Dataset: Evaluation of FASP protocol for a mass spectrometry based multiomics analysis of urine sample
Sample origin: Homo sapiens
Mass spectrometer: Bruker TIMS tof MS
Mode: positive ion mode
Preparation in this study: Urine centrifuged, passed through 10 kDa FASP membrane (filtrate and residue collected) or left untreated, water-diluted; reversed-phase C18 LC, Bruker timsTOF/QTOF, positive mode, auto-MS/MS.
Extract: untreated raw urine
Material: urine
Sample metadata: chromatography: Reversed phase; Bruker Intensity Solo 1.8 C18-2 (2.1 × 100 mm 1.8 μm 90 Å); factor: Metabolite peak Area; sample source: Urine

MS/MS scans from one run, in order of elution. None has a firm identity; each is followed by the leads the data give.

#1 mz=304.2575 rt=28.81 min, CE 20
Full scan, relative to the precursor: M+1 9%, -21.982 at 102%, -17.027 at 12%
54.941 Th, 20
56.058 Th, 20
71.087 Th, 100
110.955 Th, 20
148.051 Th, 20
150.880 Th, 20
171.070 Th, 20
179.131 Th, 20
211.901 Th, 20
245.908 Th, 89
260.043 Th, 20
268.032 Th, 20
Best ion formula, uncertain: C18H35NNaO+. This ion alone may not settle the call. Some main peaks are unassigned, so the spectrum may be mixed.

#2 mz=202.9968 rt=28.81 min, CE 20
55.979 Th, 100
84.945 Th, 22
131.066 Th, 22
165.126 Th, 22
Likely inorganic or metal-containing ion.

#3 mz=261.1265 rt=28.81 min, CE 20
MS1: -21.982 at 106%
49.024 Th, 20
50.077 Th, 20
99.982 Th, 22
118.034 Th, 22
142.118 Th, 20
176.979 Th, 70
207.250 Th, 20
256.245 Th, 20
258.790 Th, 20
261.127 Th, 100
Best ion formula, uncertain: C10H22NaO6+. This ion alone may not settle the call. Some main peaks are unassigned, so the spectrum may be mixed.

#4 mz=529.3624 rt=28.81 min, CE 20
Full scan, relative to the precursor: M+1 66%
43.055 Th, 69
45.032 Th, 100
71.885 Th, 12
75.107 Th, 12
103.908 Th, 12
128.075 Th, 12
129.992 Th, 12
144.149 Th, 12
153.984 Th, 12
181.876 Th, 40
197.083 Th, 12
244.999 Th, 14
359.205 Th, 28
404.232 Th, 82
By mass alone: 144.149 C7H18N3+, 45.032 C2H5O+, 43.055 C3H7+. No confident formula. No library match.

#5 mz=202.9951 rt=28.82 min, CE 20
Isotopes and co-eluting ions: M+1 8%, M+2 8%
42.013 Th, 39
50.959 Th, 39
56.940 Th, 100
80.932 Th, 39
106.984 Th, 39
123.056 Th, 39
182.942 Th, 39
Likely inorganic or metal-containing ion.

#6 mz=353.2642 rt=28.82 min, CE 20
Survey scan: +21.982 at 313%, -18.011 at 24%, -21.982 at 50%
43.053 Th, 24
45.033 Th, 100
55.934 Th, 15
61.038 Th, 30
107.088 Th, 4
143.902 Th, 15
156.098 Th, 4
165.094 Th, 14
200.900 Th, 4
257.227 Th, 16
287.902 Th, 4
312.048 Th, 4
Best ion formula, uncertain: C19H38NaO4+. This ion alone may not settle the call.
Fragment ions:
- 43.053 C3H7+
- 45.033 C2H5O+
- 257.227 C19H29+ (H9NaO4 lost)

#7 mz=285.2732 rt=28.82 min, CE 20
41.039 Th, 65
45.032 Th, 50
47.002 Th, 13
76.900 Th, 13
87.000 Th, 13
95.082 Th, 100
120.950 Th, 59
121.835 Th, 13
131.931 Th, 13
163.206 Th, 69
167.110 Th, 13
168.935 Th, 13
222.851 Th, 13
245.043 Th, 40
By mass alone: 45.032 C2H5O+, 41.039 C3H5+. No confident formula. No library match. The spectrum may be mixed.

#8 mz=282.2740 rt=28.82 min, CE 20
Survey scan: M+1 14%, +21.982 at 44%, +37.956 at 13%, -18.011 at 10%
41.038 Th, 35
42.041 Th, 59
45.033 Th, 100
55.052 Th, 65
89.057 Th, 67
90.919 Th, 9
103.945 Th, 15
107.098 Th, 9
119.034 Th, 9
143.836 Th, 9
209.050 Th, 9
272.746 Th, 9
Best ion formula, uncertain: C18H36NO+. A better scan would help confirm this. Some main peaks are unassigned, so the spectrum may be mixed.

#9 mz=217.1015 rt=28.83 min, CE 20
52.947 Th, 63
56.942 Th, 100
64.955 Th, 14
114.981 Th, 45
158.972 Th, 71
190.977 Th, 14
Likely inorganic or metal-containing ion. A better scan would help confirm this.

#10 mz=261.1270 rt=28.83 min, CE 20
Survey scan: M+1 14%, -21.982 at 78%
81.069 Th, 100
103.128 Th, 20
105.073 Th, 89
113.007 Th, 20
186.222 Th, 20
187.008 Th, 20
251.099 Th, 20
Best ion formula, uncertain: C10H22NaO6+. This ion alone may not settle the call. Some main peaks are unassigned, so the spectrum may be mixed.

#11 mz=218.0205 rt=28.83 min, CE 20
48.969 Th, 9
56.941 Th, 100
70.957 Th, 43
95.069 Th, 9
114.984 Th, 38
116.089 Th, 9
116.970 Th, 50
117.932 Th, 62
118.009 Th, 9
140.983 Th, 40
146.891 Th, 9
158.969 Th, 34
Likely inorganic or metal-containing ion.

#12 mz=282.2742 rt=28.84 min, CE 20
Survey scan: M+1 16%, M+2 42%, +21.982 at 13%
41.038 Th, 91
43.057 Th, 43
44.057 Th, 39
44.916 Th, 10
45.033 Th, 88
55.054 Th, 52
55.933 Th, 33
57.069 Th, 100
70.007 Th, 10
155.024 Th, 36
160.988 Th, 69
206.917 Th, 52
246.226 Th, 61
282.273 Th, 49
Best ion formula, uncertain: C18H36NO+. A better scan would help confirm this. Some main peaks are unassigned, so the spectrum may be mixed.

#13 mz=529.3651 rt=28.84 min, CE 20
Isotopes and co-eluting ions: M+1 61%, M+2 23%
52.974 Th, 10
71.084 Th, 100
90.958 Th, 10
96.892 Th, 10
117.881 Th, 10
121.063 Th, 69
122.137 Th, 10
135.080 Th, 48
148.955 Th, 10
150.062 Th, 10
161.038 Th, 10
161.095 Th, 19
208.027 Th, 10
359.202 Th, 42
By mass alone: 71.084 C5H11+. Tentative formulas, best first: C36H49O3+, score 0.23. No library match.

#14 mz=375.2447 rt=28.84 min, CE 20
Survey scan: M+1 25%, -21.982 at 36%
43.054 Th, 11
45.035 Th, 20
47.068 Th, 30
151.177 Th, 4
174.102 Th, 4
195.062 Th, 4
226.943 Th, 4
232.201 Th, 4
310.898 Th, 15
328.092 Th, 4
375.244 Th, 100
By mass alone: 45.035 C2H5O+, 43.054 C3H7+. No confident formula. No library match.

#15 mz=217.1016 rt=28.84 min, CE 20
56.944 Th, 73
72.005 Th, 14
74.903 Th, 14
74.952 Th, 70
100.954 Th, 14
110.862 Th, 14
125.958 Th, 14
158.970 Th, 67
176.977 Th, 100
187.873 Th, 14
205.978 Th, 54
Likely inorganic or metal-containing ion. A better scan would help confirm this.
